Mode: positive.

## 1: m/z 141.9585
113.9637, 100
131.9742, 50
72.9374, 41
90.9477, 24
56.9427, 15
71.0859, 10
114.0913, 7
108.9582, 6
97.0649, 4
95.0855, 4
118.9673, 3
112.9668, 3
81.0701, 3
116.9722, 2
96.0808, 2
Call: Likely inorganic or metal-containing ion. tR 8.7 min.

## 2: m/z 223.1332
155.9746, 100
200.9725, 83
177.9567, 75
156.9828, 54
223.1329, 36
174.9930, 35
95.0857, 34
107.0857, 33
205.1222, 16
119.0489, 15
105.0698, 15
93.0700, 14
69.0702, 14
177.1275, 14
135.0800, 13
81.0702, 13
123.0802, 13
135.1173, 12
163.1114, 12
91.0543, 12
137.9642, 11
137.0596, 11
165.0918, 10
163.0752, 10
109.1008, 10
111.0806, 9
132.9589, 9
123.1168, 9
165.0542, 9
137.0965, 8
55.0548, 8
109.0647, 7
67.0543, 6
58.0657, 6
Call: The ion is C13H19O3+. This scan alone may not settle the call. Much of the strong signal is not assigned to this ion. tR 8.7 min.

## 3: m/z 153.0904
111.0441, 100 C6H7O2+ loss of C3H6
125.0597, 58 C7H9O2+ loss of C2H4
110.0714, 28
111.0796, 27 C7H11O+ loss of C2H2O
107.0855, 26 C8H11+ loss of CH2O2
107.0492, 25 C7H7O+ loss of C2H6O
93.0699, 23 C7H9+ loss of C2H4O2
153.0909, 20 C9H13O2+ precursor
79.0544, 18 C6H7+ loss of C3H6O2
83.0495, 18 C5H7O+ loss of C4H6O
65.0390, 17 C5H5+ loss of C4H8O2
95.0490, 15 C6H7O+ loss of C3H6O
68.9431, 12
135.0804, 12 C9H11O+ loss of H2O
93.0336, 11 C6H5O+ loss of C3H8O
81.0701, 11 C6H9+ loss of C3H4O2
60.0449, 11
83.0605, 11
69.0703, 9 C5H9+ loss of C4H4O2
97.0647, 9 C6H9O+ loss of C3H4O
71.0608, 9
109.0649, 9 C7H9O+ loss of C2H4O
124.0870, 9
125.0958, 9 C8H13O+ loss of CO
56.9654, 9
91.0543, 9 C7H7+ loss of C2H6O2
135.1169, 8
67.0546, 7 C5H7+ loss of C4H6O2
55.0547, 7 C4H7+ loss of C5H6O2
82.0527, 5
98.0965, 5
57.0579, 4
83.0857, 4 C6H11+ loss of C3H2O2
55.0185, 4 C3H3O+ loss of C6H10O
109.1012, 4
126.0912, 4
Call: Best ion formula, uncertain: C9H13O2+. tR 8.8 min.

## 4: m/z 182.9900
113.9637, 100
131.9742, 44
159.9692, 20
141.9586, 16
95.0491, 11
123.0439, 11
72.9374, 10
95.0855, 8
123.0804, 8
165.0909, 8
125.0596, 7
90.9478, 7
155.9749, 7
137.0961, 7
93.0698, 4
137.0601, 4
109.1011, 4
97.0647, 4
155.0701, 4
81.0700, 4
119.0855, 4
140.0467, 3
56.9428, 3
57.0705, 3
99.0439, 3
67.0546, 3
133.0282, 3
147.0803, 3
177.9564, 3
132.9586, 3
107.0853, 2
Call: Likely inorganic or metal-containing ion. This scan alone may not settle the call. tR 8.7 min.

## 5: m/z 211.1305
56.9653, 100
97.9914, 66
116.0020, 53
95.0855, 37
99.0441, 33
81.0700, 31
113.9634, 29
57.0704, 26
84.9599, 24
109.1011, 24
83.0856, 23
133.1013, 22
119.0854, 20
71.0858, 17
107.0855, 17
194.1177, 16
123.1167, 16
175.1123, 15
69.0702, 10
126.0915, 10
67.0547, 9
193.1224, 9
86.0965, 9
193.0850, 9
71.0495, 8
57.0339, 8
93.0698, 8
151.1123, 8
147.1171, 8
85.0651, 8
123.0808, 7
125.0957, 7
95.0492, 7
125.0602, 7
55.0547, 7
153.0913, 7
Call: Best ion formula, uncertain: C10H20NaO3+. The call may need more than this one scan. Much of the strong signal is not assigned to this ion. tR 8.8 min.

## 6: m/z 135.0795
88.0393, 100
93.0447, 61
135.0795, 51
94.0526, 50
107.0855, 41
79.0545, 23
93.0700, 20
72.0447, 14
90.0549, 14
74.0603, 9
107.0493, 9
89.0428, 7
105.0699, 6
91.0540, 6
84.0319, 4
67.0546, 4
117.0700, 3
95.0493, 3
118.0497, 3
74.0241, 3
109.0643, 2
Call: Best ion formula, uncertain: C9H11O+. The call may need more than this one scan. Much of the strong signal is not assigned to this ion. tR 8.7 min.

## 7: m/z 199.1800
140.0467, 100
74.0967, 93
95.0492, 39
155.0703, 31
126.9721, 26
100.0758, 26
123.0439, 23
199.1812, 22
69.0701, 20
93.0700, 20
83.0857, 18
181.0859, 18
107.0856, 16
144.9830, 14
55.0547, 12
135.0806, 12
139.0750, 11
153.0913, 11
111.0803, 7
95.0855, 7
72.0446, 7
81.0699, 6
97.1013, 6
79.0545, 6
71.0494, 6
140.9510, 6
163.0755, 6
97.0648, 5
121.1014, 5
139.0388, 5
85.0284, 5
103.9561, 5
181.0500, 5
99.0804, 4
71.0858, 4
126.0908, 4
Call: Likely formula C11H22N2O ([M+H]+, ion C11H23N2O+). tR 8.8 min.

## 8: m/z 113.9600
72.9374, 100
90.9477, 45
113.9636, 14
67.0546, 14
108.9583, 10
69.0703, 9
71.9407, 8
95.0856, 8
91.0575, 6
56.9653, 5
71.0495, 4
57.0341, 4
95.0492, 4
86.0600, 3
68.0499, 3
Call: Likely inorganic or metal-containing ion. This scan alone may not settle the call. tR 8.8 min.

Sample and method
Species: Homo sapiens
Mass spectrometer: Q Exactive
Sample metadata: method: C18 positive ESI, Q Exactive
Data set: Amerindians UrbanizationGradient
Keywords: feces, urine, skin, urban
